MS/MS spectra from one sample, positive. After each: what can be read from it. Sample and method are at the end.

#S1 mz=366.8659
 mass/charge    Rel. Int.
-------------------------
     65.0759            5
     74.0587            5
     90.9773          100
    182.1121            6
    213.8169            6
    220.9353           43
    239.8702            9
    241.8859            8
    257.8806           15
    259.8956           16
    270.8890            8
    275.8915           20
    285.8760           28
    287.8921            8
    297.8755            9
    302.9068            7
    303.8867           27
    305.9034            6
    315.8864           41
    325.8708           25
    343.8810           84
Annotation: Likely inorganic or metal-containing ion. Retention 8.6 min.

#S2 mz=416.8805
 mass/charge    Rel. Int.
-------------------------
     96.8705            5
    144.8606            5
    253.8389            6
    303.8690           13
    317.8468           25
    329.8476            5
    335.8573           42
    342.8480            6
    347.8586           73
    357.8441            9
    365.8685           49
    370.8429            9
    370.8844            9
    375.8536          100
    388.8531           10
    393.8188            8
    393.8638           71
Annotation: Likely inorganic or metal-containing ion. Retention 8.6 min.

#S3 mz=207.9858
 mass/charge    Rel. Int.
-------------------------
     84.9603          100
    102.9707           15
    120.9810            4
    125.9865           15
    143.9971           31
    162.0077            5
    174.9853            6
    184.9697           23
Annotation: Likely inorganic or metal-containing ion. Retention 8.6 min.

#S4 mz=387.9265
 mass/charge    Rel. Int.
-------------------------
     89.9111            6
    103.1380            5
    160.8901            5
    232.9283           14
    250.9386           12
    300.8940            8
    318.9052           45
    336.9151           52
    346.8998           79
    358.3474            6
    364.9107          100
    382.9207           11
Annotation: Likely inorganic or metal-containing ion. Retention 8.7 min.

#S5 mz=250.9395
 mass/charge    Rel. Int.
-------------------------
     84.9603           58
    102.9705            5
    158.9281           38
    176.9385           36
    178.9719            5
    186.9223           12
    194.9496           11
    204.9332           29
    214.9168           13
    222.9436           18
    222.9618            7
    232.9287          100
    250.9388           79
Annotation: Likely inorganic or metal-containing ion. Retention 8.7 min.

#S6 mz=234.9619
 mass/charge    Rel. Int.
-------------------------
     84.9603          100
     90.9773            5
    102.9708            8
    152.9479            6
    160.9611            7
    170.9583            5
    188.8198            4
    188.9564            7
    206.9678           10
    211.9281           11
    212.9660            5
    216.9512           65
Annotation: Likely inorganic or metal-containing ion. Retention 8.8 min.

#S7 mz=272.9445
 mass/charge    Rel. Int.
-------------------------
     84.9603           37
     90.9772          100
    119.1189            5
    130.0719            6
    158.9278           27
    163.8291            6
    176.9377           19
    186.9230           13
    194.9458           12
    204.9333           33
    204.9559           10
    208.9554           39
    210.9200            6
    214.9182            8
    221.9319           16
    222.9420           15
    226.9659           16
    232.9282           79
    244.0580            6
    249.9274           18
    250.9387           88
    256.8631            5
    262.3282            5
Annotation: Likely inorganic or metal-containing ion. Retention 8.8 min.

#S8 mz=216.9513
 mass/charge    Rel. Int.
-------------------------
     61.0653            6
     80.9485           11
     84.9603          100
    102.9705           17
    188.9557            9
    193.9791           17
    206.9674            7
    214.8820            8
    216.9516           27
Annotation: Likely inorganic or metal-containing ion. Retention 8.8 min.

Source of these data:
Organism: Homo sapiens
Treatment: erlotinib
Material: cancer cell extract
Method: positive mode LC-MS, Q Exactive
Project: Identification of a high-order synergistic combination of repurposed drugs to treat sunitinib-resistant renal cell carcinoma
Keywords: cancer cells
